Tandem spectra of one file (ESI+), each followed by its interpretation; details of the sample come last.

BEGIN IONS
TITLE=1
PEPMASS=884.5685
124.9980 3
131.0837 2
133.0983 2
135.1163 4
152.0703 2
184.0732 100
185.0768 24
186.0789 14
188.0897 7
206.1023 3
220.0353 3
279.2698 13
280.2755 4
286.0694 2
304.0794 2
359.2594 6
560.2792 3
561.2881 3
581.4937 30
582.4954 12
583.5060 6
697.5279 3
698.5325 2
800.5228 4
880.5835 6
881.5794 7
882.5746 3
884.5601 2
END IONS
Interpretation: Ion C47H83NO12P+, likely [M+H]+ of C47H82NO12P; structure open. A better scan would help confirm this. RT 10.3 min.
Annotated peaks: 279.2698 C19H35O+ | 359.2594 C23H35O3+ | 583.5060 C39H67O3+ | 884.5601 C47H83NO12P+ precursor
Candidates for C47H82NO12P [M+H]+, with the chance of each: 0.12 CCC=CCC=CCC=CCC=CCC=CCCCC(=O)OC(COC=CCCCCCCCCCCCCCC)COP(=O)(O)OCCNCC1(O)OCC(O)C(O)C1O (in silico) | 0.88 none of these

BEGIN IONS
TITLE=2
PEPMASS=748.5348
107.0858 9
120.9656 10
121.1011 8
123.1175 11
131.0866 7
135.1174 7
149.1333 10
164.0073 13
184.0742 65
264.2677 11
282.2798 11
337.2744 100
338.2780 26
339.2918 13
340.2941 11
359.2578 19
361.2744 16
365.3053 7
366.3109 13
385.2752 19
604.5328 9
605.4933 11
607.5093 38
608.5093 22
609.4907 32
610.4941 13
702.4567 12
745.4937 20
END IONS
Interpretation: Mass differences fit C2H8NO4P to 607.5093. Fragments with one fitting formula: 149.1333 C11H17+, 135.1174 C10H15+, 131.0866 C10H11+, 123.1175 C9H15+, 121.1011 C9H13+, 107.0858 C8H11+. Tentative formulas, best first: C41H75NNaO9+, score 0.12. RT 10.5 min.

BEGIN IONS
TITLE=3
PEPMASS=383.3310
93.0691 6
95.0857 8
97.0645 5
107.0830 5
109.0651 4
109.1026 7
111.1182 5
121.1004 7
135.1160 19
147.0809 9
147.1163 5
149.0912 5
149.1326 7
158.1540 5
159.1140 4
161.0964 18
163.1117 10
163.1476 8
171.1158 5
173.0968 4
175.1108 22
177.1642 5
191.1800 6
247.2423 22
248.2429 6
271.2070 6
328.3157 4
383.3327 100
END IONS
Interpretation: [M+H]+ of C27H42O; best candidate, uncertain: CC(C)CCCC(C)C1CCC2C3=CC=C4CC(=O)CCC4(C)C3CCC21C. RT 10.6 min.
Annotated peaks: 93.0691 C7H9+ | 95.0857 C7H11+ | 97.0645 C6H9O+ | 109.0651 C7H9O+ | 121.1004 C9H13+ | 135.1160 C10H15+ | 147.0809 C10H11O+ | 147.1163 C11H15+ | 149.1326 C11H17+ | 161.0964 C11H13O+ | 163.1117 C11H15O+ | 163.1476 C12H19+ | 171.1158 C13H15+ | 173.0968 C12H13O+ | 175.1108 C12H15O+ | 177.1642 C13H21+ | 191.1800 C14H23+ (loss of C13H20O) | 247.2423 C18H31+ (loss of C9H12O) | 271.2070 C19H27O+ (loss of C8H16) | 383.3327 C27H43O+ precursor
Candidates for C27H42O [M+H]+, with the chance of each: 0.64 CC(C)CCCC(C)C1CCC2C3=CC=C4CC(=O)CCC4(C)C3CCC21C | 0.10 3,5-cholestadien-7-one, CC(C)CCCC(C)C1CCC2C3C(=O)C=C4C=CCCC4(C)C3CCC12C | 0.26 none of these

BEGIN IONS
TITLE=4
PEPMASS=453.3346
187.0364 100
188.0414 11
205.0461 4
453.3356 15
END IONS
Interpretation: Best ion formula, uncertain: C28H46NaO3+. RT 10.6 min.
Annotated peaks: 187.0364 C9H8NaO3+ | 453.3356 C28H46NaO3+ precursor
Candidates for C28H46O3 [M+Na]+, with the chance of each: 0.11 Cc1c(O)cc2c(c1C=O)OC(C)(CCCC(C)CCCC(C)CCCC(C)C)CC2 | 0.10 Cc1cc(O)c(C=O)c2c1OC(C)(CCCC(C)CCCC(C)CCCC(C)C)CC2 | 0.06 CC(=O)c1c(O)ccc2c1OC(C)(CCCC(C)CCCC(C)CCCC(C)C)CC2 | 0.04 CC(=O)c1cc2c(cc1O)OC(C)(CCCC(C)CCCC(C)CCCC(C)C)CC2 | 0.69 none of these

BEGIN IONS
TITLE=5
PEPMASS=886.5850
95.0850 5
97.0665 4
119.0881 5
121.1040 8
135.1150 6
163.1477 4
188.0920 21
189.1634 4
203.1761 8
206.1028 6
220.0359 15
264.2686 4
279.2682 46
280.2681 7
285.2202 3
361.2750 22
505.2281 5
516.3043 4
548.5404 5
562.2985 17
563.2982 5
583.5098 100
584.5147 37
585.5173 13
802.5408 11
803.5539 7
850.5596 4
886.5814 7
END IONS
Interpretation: [M+H]+ of C47H84NO12P; a weak lead is CCCCCC=CCC=CCC=CCC=CCCCC(=O)OC(COC=CCCCCCCCCCCCCCC)COP(=O)(O)OCCNCC1(O)OCC(O)C(O)C1O or something close to it. RT 10.8 min.
Annotated peaks: 95.0850 C7H11+ | 188.0920 C8H14NO4+ | 189.1634 C14H21+ | 206.1028 C8H16NO5+ | 220.0359 C7H11NO5P+ | 279.2682 C19H35O+ | 361.2750 C23H37O3+ | 548.5404 C36H70NO2+ | 562.2985 C23H49NO12P+ | 563.2982 C27H48O10P+ | 583.5098 C39H67O3+ | 886.5814 C47H85NO12P+ precursor
Candidates for C47H84NO12P [M+H]+, with the chance of each: 0.66 CCCCCC=CCC=CCC=CCC=CCCCC(=O)OC(COC=CCCCCCCCCCCCCCC)COP(=O)(O)OCCNCC1(O)OCC(O)C(O)C1O | 0.34 none of these

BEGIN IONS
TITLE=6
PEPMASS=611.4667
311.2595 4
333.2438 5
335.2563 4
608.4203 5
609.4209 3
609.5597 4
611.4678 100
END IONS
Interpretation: Best ion formula, uncertain: C39H63O5+. RT 11.2 min.
Annotated peaks: 311.2595 C19H35O3+ | 333.2438 C21H33O3+ | 335.2563 C21H35O3+ | 611.4678 C39H63O5+ precursor

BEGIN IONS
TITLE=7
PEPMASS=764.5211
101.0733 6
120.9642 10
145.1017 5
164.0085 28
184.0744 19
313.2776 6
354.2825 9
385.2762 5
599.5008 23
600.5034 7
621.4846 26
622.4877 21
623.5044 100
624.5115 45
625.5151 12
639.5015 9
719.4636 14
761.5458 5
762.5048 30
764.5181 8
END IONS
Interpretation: Best ion formula, uncertain: C43H75NO8P+. RT 11.6 min.
Annotated peaks: 145.1017 C11H13+ | 599.5008 C39H67O4+ (loss of C4H8NO4P) | 623.5044 C41H67O4+ (loss of C2H8NO4P) | 624.5115 C37H71NO4P+ (loss of C6H4O4) | 639.5015 C41H67O5+ (loss of C2H8NO3P) | 719.4636 C41H68O8P+ (loss of C2H7N) | 764.5181 C43H75NO8P+ precursor

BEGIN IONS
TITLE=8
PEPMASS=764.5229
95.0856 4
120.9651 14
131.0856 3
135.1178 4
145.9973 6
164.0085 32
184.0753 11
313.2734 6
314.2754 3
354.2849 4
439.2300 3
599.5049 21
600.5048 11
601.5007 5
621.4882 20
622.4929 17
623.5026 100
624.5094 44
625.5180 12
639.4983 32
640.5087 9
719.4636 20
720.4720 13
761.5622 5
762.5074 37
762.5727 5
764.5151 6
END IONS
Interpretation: Best ion formula, uncertain: C43H75NO8P+. RT 11.7 min.
Annotated peaks: 135.1178 C10H15+ | 313.2734 C19H37O3+ | 599.5049 C39H67O4+ (loss of C4H8NO4P) | 622.4929 C37H69NO4P+ (loss of C6H6O4) | 623.5026 C41H67O4+ (loss of C2H8NO4P) | 624.5094 C37H71NO4P+ (loss of C6H4O4) | 625.5180 C41H69O4+ (loss of C2H6NO4P) | 719.4636 C41H68O8P+ (loss of C2H7N) | 764.5151 C43H75NO8P+ precursor

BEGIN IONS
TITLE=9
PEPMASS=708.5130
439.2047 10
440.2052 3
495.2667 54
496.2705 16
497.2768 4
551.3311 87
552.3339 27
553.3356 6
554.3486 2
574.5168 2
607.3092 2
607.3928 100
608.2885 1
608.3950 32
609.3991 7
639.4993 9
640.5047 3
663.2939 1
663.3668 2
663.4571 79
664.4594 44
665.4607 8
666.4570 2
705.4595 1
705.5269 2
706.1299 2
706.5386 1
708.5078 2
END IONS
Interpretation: Mass differences fit C2H7N to 663.4571. Tentative formulas, best first: C37H75NO9P+, score 0.11. RT 11.7 min.

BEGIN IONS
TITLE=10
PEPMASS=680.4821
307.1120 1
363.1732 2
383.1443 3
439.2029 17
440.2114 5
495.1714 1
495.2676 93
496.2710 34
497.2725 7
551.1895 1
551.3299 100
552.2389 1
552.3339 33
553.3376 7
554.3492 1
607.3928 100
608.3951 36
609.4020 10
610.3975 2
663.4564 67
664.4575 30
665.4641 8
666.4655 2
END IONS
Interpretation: Likely Tris(2,4-di-tert-butylphenyl)phosphate, CC(C)(C)c1ccc(OP(=O)(Oc2ccc(C(C)(C)C)cc2C(C)(C)C)Oc2ccc(C(C)(C)C)cc2C(C)(C)C)c(C(C)(C)C)c1 (C42H63O4P, [M+NH4]+). RT 11.8 min.
Annotated peaks: 439.2029 C26H32O4P+ | 495.2676 C30H40O4P+ (loss of C12H27N) | 551.3299 C34H48O4P+ (loss of C8H19N) | 607.3928 C38H56O4P+ (loss of C4H11N) | 609.4020 C38H58O4P+ (loss of C4H9N) | 663.4564 C42H64O4P+ (loss of NH3)
Candidates for C42H63O4P [M+NH4]+, with the chance of each: 0.80 Tris(2,4-di-tert-butylphenyl)phosphate, CC(C)(C)c1ccc(OP(=O)(Oc2ccc(C(C)(C)C)cc2C(C)(C)C)Oc2ccc(C(C)(C)C)cc2C(C)(C)C)c(C(C)(C)C)c1 | 0.20 none of these

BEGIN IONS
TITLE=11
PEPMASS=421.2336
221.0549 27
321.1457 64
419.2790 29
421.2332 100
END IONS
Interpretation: Likely Tri(butoxyethyl)phosphate, CCCCOCCOP(=O)(OCCOCCCC)OCCOCCCC or a close isomer (C18H39O7P, [M+Na]+). Class: Organic phosphoric acids and derivatives. RT 11.9 min.
Annotated peaks: 221.0549 C6H15NaO5P+ | 321.1457 C12H27NaO6P+ (loss of C6H12O) | 421.2332 C18H39NaO7P+ precursor
Candidates for C18H39O7P [M+Na]+, with the chance of each: 0.52 Tri(butoxyethyl)phosphate, CCCCOCCOP(=O)(OCCOCCCC)OCCOCCCC | 0.07 tris(5-methoxypentyl) phosphate, COCCCCCOP(=O)(OCCCCCOC)OCCCCCOC | 0.41 none of these

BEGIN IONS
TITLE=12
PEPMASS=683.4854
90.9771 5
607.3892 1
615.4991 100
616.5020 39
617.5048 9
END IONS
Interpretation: Tentative formulas, best first: C39H72O5PS+, score 0.16. RT 11.9 min.

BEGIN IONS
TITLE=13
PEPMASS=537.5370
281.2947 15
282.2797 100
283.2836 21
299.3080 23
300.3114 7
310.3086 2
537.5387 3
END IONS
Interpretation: [M+H]+ of C34H68N2O2; a weak lead is N-[2-(hexadecanoylamino)ethyl]hexadecanamide, CCCCCCCCCCCCCCCC(=O)NCCNC(=O)CCCCCCCCCCCCCCC or something close to it. RT 12.0 min.
Annotated peaks: 281.2947 C18H37N2+ | 282.2797 C18H36NO+ | 537.5387 C34H69N2O2+ precursor
Candidates for C34H68N2O2 [M+H]+, with the chance of each: 0.68 N-[2-(hexadecanoylamino)ethyl]hexadecanamide, CCCCCCCCCCCCCCCC(=O)NCCNC(=O)CCCCCCCCCCCCCCC | 0.32 none of these

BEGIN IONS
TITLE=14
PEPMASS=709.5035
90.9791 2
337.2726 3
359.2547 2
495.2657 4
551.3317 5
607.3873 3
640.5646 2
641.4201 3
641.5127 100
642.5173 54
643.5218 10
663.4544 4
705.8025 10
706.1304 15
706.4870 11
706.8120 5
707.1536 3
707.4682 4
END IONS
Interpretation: Best ion formula, uncertain: C42H70NaO7+. Another ion of the same compound would help confirm this. RT 12.1 min.
Annotated peaks: 551.3317 C32H48NaO6+ (loss of C10H22O) | 663.4544 C40H64NaO6+ (loss of C2H6O)

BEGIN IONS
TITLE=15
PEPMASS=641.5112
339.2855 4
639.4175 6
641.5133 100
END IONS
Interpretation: Best ion formula, uncertain: C41H69O5+. A better scan would help confirm this. RT 12.1 min.

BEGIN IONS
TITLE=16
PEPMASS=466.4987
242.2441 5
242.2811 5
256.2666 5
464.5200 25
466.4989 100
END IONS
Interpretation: Best ion formula, uncertain: C31H64NO+. RT 12.4 min.

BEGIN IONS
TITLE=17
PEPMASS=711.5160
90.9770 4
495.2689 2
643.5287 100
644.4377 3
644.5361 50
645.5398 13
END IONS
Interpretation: Tentative formulas, best first: C41H76O5PS+, score 0.12. RT 12.6 min.

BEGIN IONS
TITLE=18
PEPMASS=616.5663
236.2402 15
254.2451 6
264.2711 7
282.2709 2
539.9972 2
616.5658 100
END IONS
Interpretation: Best ion formula, uncertain: C40H74NO3+. RT 13.0 min.

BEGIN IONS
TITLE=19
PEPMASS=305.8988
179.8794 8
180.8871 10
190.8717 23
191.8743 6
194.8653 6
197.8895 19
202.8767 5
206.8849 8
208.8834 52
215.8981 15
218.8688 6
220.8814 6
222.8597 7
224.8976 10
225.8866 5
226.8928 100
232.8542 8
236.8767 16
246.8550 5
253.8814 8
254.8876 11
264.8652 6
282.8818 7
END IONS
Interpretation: Likely inorganic or metal-containing ion. RT 13.3 min.

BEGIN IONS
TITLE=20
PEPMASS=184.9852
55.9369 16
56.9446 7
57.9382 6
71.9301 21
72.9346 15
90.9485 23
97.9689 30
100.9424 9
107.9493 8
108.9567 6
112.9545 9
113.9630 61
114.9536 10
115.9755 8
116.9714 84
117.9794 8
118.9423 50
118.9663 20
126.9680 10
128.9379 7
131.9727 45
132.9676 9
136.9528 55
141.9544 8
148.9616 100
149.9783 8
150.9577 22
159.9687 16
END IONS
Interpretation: Likely inorganic or metal-containing ion. A better scan would help confirm this. RT 13.4 min.

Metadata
Source given for the study: food metagenome
Mass spectrometer: maXis
This injection: material: small trout 14
Title: GFOP - subsets - Qemistree
Keywords: food, global foodomics
